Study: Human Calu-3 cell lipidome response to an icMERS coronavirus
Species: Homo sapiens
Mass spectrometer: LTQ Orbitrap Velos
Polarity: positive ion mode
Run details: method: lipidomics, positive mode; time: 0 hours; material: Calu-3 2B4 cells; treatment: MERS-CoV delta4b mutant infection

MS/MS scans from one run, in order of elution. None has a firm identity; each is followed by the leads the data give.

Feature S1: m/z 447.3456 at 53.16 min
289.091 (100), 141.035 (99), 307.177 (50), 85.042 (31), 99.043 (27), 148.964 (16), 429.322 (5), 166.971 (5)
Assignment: Tentative composition C28H47O4+. A better scan would help confirm this. Much of the strong signal is not assigned to this ion.

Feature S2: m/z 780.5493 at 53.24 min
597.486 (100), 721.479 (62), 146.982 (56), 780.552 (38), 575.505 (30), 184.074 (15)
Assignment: C42H80NNaO8P+; most likely C42H80NO8P as [M+Na]+. No structure assigned. Likely class: Glycerophospholipids.
Peaks:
  146.982 = C2H5NaO4P+
  575.505 = C37H67O4+
  721.479 = C39H71NaO8P+ (C3H9N lost)
  780.552 = C42H80NNaO8P+ precursor

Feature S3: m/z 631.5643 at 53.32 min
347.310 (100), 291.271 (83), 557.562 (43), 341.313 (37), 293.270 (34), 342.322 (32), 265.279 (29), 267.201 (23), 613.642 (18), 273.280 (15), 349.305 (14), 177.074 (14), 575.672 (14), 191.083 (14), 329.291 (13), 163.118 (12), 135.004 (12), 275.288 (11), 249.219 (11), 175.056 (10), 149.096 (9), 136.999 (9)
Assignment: Tentative composition C41H75O4+. Much of the strong signal is not assigned to this ion.

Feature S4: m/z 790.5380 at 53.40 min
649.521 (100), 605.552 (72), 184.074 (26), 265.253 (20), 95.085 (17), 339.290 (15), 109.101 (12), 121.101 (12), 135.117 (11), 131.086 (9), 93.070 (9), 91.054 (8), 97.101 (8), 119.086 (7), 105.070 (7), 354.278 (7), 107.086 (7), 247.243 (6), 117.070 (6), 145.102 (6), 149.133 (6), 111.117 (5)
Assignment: Tentative composition C45H77NO8P+. A better scan would help confirm this.
Peaks:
  91.054 = C7H7+
  93.070 = C7H9+
  95.085 = C7H11+
  97.101 = C7H13+
  105.070 = C8H9+
  107.086 = C8H11+
  109.101 = C8H13+
  111.117 = C8H15+
  117.070 = C9H9+
  119.086 = C9H11+
  121.101 = C9H13+
  131.086 = C10H11+
  135.117 = C10H15+
  145.102 = C11H13+
  149.133 = C11H17+
  184.074 = C5H15NO4P+
  247.243 = C18H31+
  265.253 = C18H33O+
  339.290 = C21H39O3+
  605.552 = C39H73O4+ (C6H4NO4P lost)
  649.521 = C43H69O4+ (C2H8NO4P lost)

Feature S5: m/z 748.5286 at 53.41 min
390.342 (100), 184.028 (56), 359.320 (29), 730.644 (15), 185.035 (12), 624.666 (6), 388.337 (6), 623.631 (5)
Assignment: Tentative composition C43H75NO7P+. A better scan would help confirm this.
Peaks:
  359.320 = C24H41NO+•

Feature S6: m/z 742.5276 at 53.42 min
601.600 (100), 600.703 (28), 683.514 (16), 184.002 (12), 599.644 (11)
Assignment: Ion formula C41H75NO8P+; adduct and structure open. The selected precursor is its M+2 isotope peak.

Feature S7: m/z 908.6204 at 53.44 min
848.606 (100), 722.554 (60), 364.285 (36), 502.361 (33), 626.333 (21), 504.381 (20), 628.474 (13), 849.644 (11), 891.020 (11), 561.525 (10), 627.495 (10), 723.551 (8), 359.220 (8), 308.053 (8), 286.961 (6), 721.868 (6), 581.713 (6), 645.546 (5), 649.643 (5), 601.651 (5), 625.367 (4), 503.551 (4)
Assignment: Tentative composition C47H91NO13P+.
Peaks:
  308.053 = C10H15NO8P+
  359.220 = C15H36O7P+
  364.285 = C22H38NO3+
  504.381 = C27H55NO5P+
  561.525 = C37H69O3+
  626.333 = C28H53NO12P+
  627.495 = C33H72O8P+
  645.546 = C41H73O5+
  848.606 = C45H87NO11P+ (C2H4O2 lost)

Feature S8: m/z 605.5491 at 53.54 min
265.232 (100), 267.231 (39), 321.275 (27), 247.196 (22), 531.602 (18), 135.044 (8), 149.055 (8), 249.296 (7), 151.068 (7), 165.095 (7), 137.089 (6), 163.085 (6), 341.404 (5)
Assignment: Tentative composition C39H73O4+. A better scan would help confirm this. Much of the strong signal is not assigned to this ion.

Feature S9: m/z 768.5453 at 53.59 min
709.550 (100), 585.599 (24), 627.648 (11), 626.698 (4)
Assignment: Tentative composition C41H80NNaO8P+. A better scan would help confirm this.

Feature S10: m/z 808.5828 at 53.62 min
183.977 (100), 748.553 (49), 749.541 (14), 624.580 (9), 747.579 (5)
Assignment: Tentative composition C46H83NO8P+. Likely class: Glycerophospholipids. This ion alone may not settle the call.

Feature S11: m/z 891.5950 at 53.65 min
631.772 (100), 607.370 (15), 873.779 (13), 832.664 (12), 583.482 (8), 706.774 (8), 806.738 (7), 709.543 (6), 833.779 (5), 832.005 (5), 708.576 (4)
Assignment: Tentative composition C47H88O13P+. This ion alone may not settle the call. Much of the strong signal is not assigned to this ion.

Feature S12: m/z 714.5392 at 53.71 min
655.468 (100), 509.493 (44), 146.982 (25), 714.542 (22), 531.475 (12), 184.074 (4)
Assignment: Likely the lipid PC O-30:0 (C38H78NO7P, [M+Na]+).
Peaks:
  146.982 = C2H5NaO4P+
  509.493 = C33H65O3+
  655.468 = C35H69NaO7P+ (C3H9N lost)
  714.542 = C38H78NNaO7P+ precursor

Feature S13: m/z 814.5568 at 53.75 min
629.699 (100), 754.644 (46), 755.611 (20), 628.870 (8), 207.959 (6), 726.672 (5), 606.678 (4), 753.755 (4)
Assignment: Tentative composition C44H81NO10P+. A better scan would help confirm this. Much of the strong signal is not assigned to this ion.

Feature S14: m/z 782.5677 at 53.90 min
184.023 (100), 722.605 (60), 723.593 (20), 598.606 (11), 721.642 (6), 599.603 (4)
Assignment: Tentative composition C44H81NO8P+. A better scan would help confirm this.

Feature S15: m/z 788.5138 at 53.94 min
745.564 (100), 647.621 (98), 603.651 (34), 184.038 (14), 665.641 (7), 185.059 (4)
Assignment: Tentative composition C43H76NNaO8P+. A better scan would help confirm this. Much of the strong signal is not assigned to this ion.
